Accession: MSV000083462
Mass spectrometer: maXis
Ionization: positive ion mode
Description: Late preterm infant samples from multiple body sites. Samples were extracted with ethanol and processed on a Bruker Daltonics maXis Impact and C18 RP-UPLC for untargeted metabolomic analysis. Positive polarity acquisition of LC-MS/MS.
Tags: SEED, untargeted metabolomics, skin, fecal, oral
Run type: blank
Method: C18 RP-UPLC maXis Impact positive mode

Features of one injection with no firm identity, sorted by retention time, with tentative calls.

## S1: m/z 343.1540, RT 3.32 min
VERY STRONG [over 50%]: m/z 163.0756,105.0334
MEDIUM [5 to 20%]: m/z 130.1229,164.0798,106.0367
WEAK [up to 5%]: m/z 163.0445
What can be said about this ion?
Tentatively Di(propylene glycol) dibenzoate, CC(COCC(C)OC(=O)c1ccccc1)OC(=O)c1ccccc1 (C20H22O5, [M+H]+). Likely class: Benzene and substituted derivatives.
Structure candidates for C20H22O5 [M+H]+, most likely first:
Di(propylene glycol) dibenzoate, CC(COCC(C)OC(=O)c1ccccc1)OC(=O)c1ccccc1 60%
2-(2-benzoyloxypropoxy)propyl benzoate, CC(COC(=O)c1ccccc1)OCC(C)OC(=O)c1ccccc1 11%
3-(3-benzoyloxypropoxy)propyl benzoate, O=C(OCCCOCCCOC(=O)c1ccccc1)c1ccccc1 10%
2-(1-benzoyloxypropan-2-yloxy)propyl benzoate, CC(COC(=O)c1ccccc1)OC(C)COC(=O)c1ccccc1 9%
not listed 10%
Fragment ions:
105.0334 = C7H5O+
163.0756 = C10H11O2+

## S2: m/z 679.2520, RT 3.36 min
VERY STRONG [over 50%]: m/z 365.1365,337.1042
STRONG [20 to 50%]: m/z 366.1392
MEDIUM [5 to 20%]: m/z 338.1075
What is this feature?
Tentative composition C38H40NaO10+. This ion alone may not settle the call.

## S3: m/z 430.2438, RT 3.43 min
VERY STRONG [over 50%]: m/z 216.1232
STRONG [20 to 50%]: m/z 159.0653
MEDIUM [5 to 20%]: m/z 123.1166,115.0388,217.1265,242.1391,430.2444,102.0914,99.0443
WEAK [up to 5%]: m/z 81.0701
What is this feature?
[M+H]+ of C21H35NO8, probably COC(=O)CCC(=O)OCCN1C(C)(C)CC(OC(=O)CCC(=O)OC)CC1(C)C. Likely class: Carboxylic acids and derivatives.
Structure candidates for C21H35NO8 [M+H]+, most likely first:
COC(=O)CCC(=O)OCCN1C(C)(C)CC(OC(=O)CCC(=O)OC)CC1(C)C 78%
not listed 22%
Fragment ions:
81.0701 = C6H9+
99.0443 = C5H7O2+
102.0914 = C5H12NO+
115.0388 = C5H7O3+
123.1166 = C9H15+
159.0653 = C7H11O4+
216.1232 = C10H18NO4+
242.1391 = C12H20NO4+
430.2444 = C21H36NO8+ precursor

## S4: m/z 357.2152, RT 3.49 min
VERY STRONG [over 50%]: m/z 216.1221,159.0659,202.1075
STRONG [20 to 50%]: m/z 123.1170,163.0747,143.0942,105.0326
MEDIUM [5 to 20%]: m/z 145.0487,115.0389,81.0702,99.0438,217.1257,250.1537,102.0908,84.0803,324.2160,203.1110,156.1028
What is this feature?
Likely magnesium adduct ion: MgC17H34N2O2Cl+.

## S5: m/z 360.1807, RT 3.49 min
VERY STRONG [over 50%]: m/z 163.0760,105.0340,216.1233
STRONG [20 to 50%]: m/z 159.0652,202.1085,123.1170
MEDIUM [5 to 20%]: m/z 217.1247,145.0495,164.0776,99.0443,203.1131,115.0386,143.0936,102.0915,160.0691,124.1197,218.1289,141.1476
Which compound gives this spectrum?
Tentative composition C20H26NO5+. Likely class: Benzene and substituted derivatives.
Fragment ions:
99.0443 = C5H7O2+
105.0340 = C7H5O+
115.0386 = C5H7O3+
123.1170 = C9H15+
145.0495 = C6H9O4+
159.0652 = C7H11O4+
163.0760 = C10H11O2+
202.1085 = C9H16NO4+
216.1233 = C10H18NO4+

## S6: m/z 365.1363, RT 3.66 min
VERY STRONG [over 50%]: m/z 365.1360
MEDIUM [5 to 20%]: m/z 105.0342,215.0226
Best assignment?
Tentatively Di(propylene glycol) dibenzoate, CC(COCC(C)OC(=O)c1ccccc1)OC(=O)c1ccccc1 or a related isomer (C20H22O5, [M+Na]+). This scan alone may not settle the call.
Structure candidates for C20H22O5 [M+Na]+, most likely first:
Di(propylene glycol) dibenzoate, CC(COCC(C)OC(=O)c1ccccc1)OC(=O)c1ccccc1 10%
3-(3-benzoyloxypropoxy)propyl benzoate, O=C(OCCCOCCCOC(=O)c1ccccc1)c1ccccc1 5%
2-(2-benzoyloxypropoxy)propyl benzoate, CC(COC(=O)c1ccccc1)OCC(C)OC(=O)c1ccccc1 4%
[2-(benzoyloxymethyl)-2-(hydroxymethyl)butyl] benzoate, CCC(CO)(COC(=O)c1ccccc1)COC(=O)c1ccccc1 3%
not listed 78%
Fragment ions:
105.0342 = C7H5O+
365.1360 = C20H22NaO5+ precursor

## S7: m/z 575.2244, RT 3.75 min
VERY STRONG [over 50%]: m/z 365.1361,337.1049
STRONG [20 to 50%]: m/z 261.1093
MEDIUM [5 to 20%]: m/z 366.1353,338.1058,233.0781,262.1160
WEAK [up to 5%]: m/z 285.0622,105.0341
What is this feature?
Ion C31H36NaO9+, likely [M+Na]+ of C31H36O9; structure open.
Fragment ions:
105.0341 = C7H5O+
233.0781 = C11H14NaO4+
261.1093 = C13H18NaO4+
285.0622 = C12H13O8+

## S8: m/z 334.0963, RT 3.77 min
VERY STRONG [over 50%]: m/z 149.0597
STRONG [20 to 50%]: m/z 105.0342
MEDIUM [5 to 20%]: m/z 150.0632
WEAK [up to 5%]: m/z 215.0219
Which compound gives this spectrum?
Unassigned.

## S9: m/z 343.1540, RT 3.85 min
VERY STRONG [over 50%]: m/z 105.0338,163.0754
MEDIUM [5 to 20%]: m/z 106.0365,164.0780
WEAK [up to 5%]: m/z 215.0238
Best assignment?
Tentatively Di(propylene glycol) dibenzoate, CC(COCC(C)OC(=O)c1ccccc1)OC(=O)c1ccccc1 (C20H22O5, [M+H]+). Likely class: Benzene and substituted derivatives.
Structure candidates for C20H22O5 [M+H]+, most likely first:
Di(propylene glycol) dibenzoate, CC(COCC(C)OC(=O)c1ccccc1)OC(=O)c1ccccc1 60%
2-(2-benzoyloxypropoxy)propyl benzoate, CC(COC(=O)c1ccccc1)OCC(C)OC(=O)c1ccccc1 11%
3-(3-benzoyloxypropoxy)propyl benzoate, O=C(OCCCOCCCOC(=O)c1ccccc1)c1ccccc1 10%
2-(1-benzoyloxypropan-2-yloxy)propyl benzoate, CC(COC(=O)c1ccccc1)OC(C)COC(=O)c1ccccc1 9%
not listed 10%
Fragment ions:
105.0338 = C7H5O+
163.0754 = C10H11O2+

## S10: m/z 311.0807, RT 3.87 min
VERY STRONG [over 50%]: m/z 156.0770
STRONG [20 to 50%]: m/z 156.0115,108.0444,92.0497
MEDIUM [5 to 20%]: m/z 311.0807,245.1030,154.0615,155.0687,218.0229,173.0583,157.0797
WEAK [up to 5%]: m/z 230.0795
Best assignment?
[M+H]+ of C12H14N4O4S, probably Sulfadimethoxine, COc1cc(NS(=O)(=O)c2ccc(N)cc2)nc(OC)n1. Likely class: Benzene and substituted derivatives.
Structure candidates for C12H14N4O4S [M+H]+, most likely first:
Sulfadimethoxine, COc1cc(NS(=O)(=O)c2ccc(N)cc2)nc(OC)n1 79%
sulphamoprine, COc1cc(OC)nc(NS(=O)(=O)c2ccc(N)cc2)n1 9%
Sulfadoxine, COc1ncnc(NS(=O)(=O)c2ccc(N)cc2)c1OC 5%
not listed 7%
Fragment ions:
92.0497 = C6H6N+
108.0444 = C6H6NO+
154.0615 = C6H8N3O2+
156.0115 = C6H6NO2S+
156.0770 = C6H10N3O2+
218.0229 = C6H8N3O4S+ (C6H7N lost)
245.1030 = C12H13N4O2+ (H2O2S lost)
311.0807 = C12H15N4O4S+ precursor

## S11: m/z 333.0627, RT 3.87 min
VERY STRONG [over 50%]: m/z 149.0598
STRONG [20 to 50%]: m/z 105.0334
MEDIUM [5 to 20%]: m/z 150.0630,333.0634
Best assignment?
[M+Na]+ of C12H14N4O4S, probably Sulfadimethoxine, COc1cc(NS(=O)(=O)c2ccc(N)cc2)nc(OC)n1. Likely class: Benzene and substituted derivatives. This ion alone may not settle the call.
Fragment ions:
105.0334 = C7H5O+
149.0598 = C9H9O2+
333.0634 = C12H14N4NaO4S+ precursor

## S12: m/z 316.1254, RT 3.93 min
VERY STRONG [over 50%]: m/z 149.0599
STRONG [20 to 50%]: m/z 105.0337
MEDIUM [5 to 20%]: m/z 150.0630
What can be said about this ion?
[M+H]+ of C18H18O5, probably Diethylene glycol dibenzoate, O=C(OCCOCCOC(=O)c1ccccc1)c1ccccc1. The selected precursor is its M+1 isotope peak.

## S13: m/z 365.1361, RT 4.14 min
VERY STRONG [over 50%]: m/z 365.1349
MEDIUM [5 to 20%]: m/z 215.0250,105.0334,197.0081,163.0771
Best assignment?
Tentative composition C20H22NaO5+. This scan alone may not settle the call.

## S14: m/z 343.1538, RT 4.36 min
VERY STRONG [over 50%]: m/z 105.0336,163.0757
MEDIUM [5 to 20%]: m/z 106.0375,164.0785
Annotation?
Tentatively Di(propylene glycol) dibenzoate, CC(COCC(C)OC(=O)c1ccccc1)OC(=O)c1ccccc1 (C20H22O5, [M+H]+). Likely class: Benzene and substituted derivatives.
Structure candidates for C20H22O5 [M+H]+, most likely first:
Di(propylene glycol) dibenzoate, CC(COCC(C)OC(=O)c1ccccc1)OC(=O)c1ccccc1 61%
2-(2-benzoyloxypropoxy)propyl benzoate, CC(COC(=O)c1ccccc1)OCC(C)OC(=O)c1ccccc1 11%
3-(3-benzoyloxypropoxy)propyl benzoate, O=C(OCCCOCCCOC(=O)c1ccccc1)c1ccccc1 10%
2-(1-benzoyloxypropan-2-yloxy)propyl benzoate, CC(COC(=O)c1ccccc1)OC(C)COC(=O)c1ccccc1 9%
not listed 9%
Fragment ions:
105.0336 = C7H5O+
163.0757 = C10H11O2+

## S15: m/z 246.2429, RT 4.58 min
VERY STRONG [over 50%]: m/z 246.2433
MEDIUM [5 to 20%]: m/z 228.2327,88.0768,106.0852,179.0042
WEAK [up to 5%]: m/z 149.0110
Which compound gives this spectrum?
The ion is C14H32NO2+.
Structure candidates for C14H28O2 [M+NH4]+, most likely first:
Myristic acid, CCCCCCCCCCCCCC(=O)O 30%
not listed 70%
Fragment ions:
88.0768 = C4H10NO+
106.0852 = C4H12NO2+
228.2327 = C14H30NO+ (H2O lost)
246.2433 = C14H32NO2+ precursor
